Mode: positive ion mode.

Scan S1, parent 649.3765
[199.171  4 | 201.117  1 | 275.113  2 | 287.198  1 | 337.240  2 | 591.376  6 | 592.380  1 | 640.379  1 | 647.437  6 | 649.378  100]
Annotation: Tentative composition C30H58NaO13+. This scan alone may not settle the call. Eluted at 340 s.

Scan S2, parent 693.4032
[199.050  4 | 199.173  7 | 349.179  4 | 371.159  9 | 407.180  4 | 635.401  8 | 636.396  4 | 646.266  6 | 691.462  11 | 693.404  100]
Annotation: Tentative composition C32H62NaO14+. Another ion of the same compound would help confirm this. Eluted at 341 s.

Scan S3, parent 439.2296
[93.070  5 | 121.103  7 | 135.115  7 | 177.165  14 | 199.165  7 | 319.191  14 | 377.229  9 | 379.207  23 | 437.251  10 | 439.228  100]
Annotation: Ion formula C21H36NaO8+; adduct and structure open. This scan alone may not settle the call. Eluted at 342 s.

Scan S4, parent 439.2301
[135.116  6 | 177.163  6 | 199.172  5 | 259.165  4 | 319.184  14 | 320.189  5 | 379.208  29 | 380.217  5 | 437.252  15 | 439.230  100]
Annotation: Ion formula C21H36NaO8+; adduct and structure open. This scan alone may not settle the call. Eluted at 343 s.
Annotated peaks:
  439.230 precursor
  379.208 C19H32NaO6+ (loss of C2H4O2)
  177.163 C13H21+
  135.116 C10H15+

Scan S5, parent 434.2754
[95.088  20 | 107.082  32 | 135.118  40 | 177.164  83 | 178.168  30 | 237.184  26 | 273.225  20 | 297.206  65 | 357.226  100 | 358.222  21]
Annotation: Tentative composition C21H40NO8+. This scan alone may not settle the call. Eluted at 343 s.
Annotated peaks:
  358.222 C18H32NO6+ (loss of C3H8O2)
  357.226 C19H33O6+ (loss of C2H7NO2)
  297.206 C17H29O4+
  237.184 C15H25O2+
  177.164 C13H21+

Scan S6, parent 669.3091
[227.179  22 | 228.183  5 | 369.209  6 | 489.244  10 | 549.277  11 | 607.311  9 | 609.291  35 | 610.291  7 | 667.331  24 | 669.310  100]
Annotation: Tentative composition C31H50NaO14+. This scan alone may not settle the call. Eluted at 344 s.
Annotated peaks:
  669.310 precursor
  609.291 C31H45O12+ (loss of H5NaO2)
  489.244 C25H38NaO8+
  227.179 C17H23+

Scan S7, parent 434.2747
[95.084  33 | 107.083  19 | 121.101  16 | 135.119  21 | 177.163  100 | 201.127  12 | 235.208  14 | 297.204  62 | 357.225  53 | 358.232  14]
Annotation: C21H40NO8+; most likely C21H36O8 as [M+NH4]+. No structure assigned. Eluted at 344 s.

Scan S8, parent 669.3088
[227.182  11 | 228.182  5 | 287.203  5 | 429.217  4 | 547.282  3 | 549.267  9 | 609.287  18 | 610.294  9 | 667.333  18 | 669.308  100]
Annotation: Tentative composition C31H50NaO14+. This scan alone may not settle the call. Eluted at 345 s.

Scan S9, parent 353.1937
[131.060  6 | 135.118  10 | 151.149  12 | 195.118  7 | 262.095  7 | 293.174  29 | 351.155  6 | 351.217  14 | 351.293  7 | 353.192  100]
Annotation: Ion formula C17H30NaO6+; adduct and structure open. This scan alone may not settle the call. Eluted at 345 s.

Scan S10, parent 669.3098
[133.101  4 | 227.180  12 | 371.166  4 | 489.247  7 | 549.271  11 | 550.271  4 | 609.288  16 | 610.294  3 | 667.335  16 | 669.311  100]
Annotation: Tentative composition C31H50NaO14+. Eluted at 346 s.

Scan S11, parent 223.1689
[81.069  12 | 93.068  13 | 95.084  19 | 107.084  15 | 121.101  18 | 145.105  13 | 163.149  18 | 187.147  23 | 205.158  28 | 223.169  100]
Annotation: Ion formula C14H23O2+; adduct and structure open. Eluted at 346 s.

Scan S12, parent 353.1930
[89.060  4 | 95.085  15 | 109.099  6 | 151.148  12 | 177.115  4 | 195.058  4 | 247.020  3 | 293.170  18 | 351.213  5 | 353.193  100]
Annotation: Tentative composition C17H30NaO6+. Eluted at 346 s.

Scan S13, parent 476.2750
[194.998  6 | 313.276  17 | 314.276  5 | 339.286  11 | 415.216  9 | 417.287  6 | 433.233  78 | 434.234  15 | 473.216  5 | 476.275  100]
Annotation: A weak lead: LPE 16:0, C21H44NO7P, [M+Na]+. Eluted at 350 s.
Annotated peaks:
  476.275 precursor
  433.233 C19H39NaO7P+ (loss of C2H5N)
  339.286 C19H40NaO3+

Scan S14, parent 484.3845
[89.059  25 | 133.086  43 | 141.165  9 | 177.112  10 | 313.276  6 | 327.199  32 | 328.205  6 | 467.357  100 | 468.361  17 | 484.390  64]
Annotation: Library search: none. No formula scored well. Mass differences fit NH3 to 467.357. Fragments with one fitting formula: 133.086 C6H13O3+, 89.059 C4H9O2+. Commonly read as 133.086 (polyethylene glycol unit), 89.059 (polyethylene glycol unit), though other structures fit. Eluted at 353 s.

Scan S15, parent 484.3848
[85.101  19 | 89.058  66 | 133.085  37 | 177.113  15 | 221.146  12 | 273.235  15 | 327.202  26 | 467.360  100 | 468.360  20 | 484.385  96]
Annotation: Tentative composition C24H54NO8+. This scan alone may not settle the call. Eluted at 354 s.

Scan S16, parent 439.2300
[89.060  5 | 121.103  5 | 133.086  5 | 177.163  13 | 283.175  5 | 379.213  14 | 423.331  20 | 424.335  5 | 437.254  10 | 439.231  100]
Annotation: C21H36NaO8+; most likely C21H36O8 as [M+Na]+. No structure assigned. Eluted at 355 s.

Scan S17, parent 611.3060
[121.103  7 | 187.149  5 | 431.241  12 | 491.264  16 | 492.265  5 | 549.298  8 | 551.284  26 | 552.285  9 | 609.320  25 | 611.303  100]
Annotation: Tentative composition C29H48NaO12+. This scan alone may not settle the call. Eluted at 356 s.

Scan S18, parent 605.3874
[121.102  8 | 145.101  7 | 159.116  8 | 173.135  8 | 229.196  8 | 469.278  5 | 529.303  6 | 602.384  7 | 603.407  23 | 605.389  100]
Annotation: Ion formula C29H58NaO11+; adduct and structure open. Another ion of the same compound would help confirm this. Eluted at 356 s.

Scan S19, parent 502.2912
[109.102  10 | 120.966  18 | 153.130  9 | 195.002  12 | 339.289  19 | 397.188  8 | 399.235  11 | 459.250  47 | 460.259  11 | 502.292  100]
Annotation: Tentative composition C23H46NNaO7P+. Eluted at 357 s.

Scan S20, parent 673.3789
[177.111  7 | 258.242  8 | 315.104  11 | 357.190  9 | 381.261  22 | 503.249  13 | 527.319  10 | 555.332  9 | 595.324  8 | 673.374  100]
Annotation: Tentative composition C32H58NaO13+. This scan alone may not settle the call. Eluted at 357 s.

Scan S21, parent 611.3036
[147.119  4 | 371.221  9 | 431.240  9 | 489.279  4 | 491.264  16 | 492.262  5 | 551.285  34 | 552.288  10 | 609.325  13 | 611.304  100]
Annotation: Tentative composition C29H48NaO12+. This scan alone may not settle the call. Eluted at 358 s.
Annotated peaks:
  611.304 precursor
  551.285 C29H43O10+ (loss of H5NaO2)
  491.264 C27H39O8+
  431.240 C23H36NaO6+

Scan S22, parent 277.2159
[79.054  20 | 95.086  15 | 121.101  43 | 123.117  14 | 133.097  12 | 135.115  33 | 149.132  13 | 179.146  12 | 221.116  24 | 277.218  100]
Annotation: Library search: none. No formula scored well. Fragments with one fitting formula: 149.132 C11H17+, 123.117 C9H15+, 121.101 C9H13+, 95.086 C7H11+, 79.054 C6H7+. Eluted at 358 s.

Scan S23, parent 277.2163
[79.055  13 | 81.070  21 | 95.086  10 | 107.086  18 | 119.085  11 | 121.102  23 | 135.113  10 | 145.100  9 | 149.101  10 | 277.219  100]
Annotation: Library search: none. No formula scored well. Fragments with one fitting formula: 121.102 C9H13+, 95.086 C7H11+, 81.070 C6H9+. Eluted at 359 s.

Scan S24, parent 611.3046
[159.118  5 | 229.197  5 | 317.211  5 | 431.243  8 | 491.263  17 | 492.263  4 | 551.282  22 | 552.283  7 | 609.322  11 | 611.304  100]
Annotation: Tentative composition C29H48NaO12+. This scan alone may not settle the call. Eluted at 359 s.
Annotated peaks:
  611.304 precursor
  551.282 C27H44NaO10+ (loss of C2H4O2)
  491.263 C27H39O8+
  317.211 C20H29O3+

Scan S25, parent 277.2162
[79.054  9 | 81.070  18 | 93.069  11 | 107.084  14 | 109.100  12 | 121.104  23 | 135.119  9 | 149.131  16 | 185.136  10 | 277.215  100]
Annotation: Ion formula C18H29O2+; adduct and structure open. Eluted at 359 s.

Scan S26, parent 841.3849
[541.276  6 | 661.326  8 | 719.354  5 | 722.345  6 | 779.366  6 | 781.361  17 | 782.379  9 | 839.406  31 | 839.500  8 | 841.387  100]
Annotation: Tentative composition C41H54N8NaO10+. This scan alone may not settle the call. Eluted at 360 s.
Annotated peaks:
  841.387 precursor
  781.361 C39H50N8NaO8+ (loss of C2H4O2)
  722.345 C34H49N7NaO9+

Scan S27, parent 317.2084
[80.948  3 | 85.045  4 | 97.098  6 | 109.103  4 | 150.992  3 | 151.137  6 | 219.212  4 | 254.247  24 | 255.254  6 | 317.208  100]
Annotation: Ion formula C18H30NaO3+; adduct and structure open. Another ion of the same compound would help confirm this. Eluted at 360 s.

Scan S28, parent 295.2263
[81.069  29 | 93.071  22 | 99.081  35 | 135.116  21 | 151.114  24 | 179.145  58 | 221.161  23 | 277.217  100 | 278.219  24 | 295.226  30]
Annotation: Ion formula C18H31O3+; adduct and structure open. Eluted at 361 s.

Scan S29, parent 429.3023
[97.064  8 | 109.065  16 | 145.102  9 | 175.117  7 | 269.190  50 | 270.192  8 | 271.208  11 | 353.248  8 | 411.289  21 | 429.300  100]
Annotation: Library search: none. No formula scored well. Fragments with one fitting formula: 109.065 C7H9O+. Eluted at 361 s.

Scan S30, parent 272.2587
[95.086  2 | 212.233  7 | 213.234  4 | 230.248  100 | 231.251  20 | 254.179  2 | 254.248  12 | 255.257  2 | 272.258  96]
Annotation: Ion formula C16H34NO2+; adduct and structure open. This scan alone may not settle the call. Eluted at 361 s.
Candidates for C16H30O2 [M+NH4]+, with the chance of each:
  Dodecyl methacrylate, C=C(C)C(=O)OCCCCCCCCCCCC, p=16%
  not listed, p=84%
Annotated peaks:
  272.258 precursor
  254.248 C16H32NO+ (loss of H2O)
  230.248 C14H32NO+ (loss of C2H2O)

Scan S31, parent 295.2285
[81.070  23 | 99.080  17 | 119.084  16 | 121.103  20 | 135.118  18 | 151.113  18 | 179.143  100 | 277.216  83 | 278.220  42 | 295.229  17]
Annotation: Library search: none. No formula scored well. Fragments with one fitting formula: 81.070 C6H9+. Eluted at 361 s.

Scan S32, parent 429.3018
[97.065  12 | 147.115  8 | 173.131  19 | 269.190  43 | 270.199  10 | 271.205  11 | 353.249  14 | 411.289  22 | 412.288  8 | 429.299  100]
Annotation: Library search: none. No formula scored well. Fragments with one fitting formula: 97.065 C6H9O+. Eluted at 361 s.

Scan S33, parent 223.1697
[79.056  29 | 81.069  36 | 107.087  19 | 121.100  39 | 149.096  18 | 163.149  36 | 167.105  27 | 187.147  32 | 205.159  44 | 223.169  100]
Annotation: Ion formula C14H23O2+; adduct and structure open. Eluted at 362 s.

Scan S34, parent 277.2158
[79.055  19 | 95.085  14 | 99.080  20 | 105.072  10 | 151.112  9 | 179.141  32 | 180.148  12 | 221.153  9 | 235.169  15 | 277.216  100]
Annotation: Ion formula C18H29O2+; adduct and structure open. Eluted at 362 s.

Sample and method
Sample origin: Homo sapiens
Instrument: maXis
Study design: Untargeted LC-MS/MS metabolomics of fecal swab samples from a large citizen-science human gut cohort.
Material: feces
Extract: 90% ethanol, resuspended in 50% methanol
Clinical group: unhealthy (not otherwise specified)
Title: AmericanGut3K dataset
Accession: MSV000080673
